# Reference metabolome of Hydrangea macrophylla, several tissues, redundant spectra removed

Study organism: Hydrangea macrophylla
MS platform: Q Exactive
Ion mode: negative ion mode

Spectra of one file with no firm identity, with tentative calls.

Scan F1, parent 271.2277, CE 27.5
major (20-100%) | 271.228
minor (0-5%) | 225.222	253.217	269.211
The ion is C16H31O3-.

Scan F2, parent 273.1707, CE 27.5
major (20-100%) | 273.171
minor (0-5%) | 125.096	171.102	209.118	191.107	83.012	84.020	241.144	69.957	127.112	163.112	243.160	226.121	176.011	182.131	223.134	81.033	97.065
Mass differences fit CH2O to 243.160, CH4O to 241.144.

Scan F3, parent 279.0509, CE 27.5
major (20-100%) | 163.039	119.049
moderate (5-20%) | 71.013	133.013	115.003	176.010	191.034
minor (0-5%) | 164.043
Ion formula probably C13H11O7-. This spectrum alone may not be enough to confirm it.

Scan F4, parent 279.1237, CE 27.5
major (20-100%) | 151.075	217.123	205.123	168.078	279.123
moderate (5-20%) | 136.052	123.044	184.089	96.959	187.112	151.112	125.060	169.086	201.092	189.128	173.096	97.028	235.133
Ion formula probably C15H19O5-. This spectrum alone may not be enough to confirm it.

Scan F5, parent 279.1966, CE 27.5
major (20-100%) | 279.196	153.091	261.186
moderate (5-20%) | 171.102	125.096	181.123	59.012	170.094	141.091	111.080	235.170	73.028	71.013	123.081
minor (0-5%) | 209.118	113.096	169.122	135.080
The ion is C17H27O3-.

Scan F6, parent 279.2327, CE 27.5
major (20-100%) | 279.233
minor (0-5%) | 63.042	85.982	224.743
Ion formula probably C18H31O2-.

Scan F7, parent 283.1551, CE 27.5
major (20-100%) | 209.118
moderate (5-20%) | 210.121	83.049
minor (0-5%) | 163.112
The ion is C15H23O5-.

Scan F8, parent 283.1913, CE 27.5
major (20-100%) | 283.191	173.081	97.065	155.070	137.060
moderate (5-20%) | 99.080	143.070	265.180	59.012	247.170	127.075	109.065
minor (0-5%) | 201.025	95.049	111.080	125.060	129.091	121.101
Likely formula C16H28O4 ([M-H]-, ion C16H27O4-).

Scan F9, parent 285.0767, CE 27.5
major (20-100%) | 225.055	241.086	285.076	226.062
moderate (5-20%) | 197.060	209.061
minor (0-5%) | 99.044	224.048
Mass differences fit CO2 to 241.086, C2H4O2 to 225.055.

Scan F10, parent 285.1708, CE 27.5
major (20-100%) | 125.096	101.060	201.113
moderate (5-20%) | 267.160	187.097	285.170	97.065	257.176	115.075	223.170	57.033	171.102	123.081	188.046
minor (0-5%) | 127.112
Mass differences fit H2O to 267.160, CO to 257.176.

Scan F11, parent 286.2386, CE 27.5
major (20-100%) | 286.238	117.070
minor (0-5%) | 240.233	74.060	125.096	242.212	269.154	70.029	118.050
Ion formula probably C16H32NO3-.

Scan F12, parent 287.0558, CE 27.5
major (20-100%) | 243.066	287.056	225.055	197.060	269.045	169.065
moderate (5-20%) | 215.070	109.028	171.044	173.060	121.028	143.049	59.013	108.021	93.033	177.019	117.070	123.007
The ion is C15H11O6-.

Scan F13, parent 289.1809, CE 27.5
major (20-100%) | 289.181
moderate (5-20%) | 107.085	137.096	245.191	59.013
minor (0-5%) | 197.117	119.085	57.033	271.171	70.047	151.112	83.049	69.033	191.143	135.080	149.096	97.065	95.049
Mass differences fit H2O to 271.171, CO2 to 245.191.

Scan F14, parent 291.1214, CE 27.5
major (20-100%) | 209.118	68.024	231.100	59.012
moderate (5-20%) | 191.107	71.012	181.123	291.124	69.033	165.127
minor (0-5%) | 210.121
Mass differences fit C2H4O2 to 231.100.

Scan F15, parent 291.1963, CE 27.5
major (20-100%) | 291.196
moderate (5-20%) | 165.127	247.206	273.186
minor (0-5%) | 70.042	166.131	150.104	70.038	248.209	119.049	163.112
Ion formula probably C18H27O3-. This spectrum alone may not be enough to confirm it.

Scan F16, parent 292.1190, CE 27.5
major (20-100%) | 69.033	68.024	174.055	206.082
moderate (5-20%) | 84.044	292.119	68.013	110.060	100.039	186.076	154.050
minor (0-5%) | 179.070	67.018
Likely formula C15H19NO5 ([M-H]-, ion C15H18NO5-).

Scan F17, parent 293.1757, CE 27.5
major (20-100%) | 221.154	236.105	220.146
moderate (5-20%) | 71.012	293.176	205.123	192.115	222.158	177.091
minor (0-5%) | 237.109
Ion formula probably C17H25O4-. This spectrum alone may not be enough to confirm it.

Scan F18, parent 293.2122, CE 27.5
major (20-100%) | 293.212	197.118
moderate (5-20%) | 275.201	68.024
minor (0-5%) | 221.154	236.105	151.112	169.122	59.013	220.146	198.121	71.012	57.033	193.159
Ion formula probably C18H29O3-. This spectrum alone may not be enough to confirm it.

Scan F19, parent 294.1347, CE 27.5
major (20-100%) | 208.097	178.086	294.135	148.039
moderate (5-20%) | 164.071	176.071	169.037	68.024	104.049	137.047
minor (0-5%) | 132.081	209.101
Ion formula probably C15H20NO5-.

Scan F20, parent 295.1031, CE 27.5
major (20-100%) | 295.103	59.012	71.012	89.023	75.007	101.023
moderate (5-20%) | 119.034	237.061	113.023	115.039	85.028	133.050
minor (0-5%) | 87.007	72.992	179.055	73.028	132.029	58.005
Mass differences fit C6H10O5 to 133.050, C6H12O6 to 115.039.

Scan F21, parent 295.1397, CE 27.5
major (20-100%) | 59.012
Likely formula C12H24O8 ([M-H]-, ion C12H23O8-).

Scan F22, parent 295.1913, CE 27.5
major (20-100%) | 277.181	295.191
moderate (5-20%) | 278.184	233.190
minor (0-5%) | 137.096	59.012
Mass differences fit H2O to 277.181. Tentative formulas, best first: C17H27O4- (3% of fragment height).

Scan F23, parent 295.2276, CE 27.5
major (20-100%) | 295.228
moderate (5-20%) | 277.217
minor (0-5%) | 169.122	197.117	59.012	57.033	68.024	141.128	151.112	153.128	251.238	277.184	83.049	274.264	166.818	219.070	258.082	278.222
Ion formula probably C18H31O3-. This spectrum alone may not be enough to confirm it. Estimated probability 0.55.
Peaks: 141.128 = C9H17O- (C9H14O2 lost); 151.112 = C10H15O- (C8H16O2 lost); 251.238 = C17H31O- (CO2 lost); 277.217 = C18H29O2- (H2O lost); 295.228 = C18H31O3- (precursor)

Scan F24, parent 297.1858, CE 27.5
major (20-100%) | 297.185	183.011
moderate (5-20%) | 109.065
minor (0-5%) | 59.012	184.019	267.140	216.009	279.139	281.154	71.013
Ion formula probably C20H25O2-.

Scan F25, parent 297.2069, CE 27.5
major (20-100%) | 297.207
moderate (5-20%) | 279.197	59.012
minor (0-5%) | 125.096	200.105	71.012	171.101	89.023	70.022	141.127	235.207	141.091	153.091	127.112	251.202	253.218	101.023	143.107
The ion is C17H29O4-.
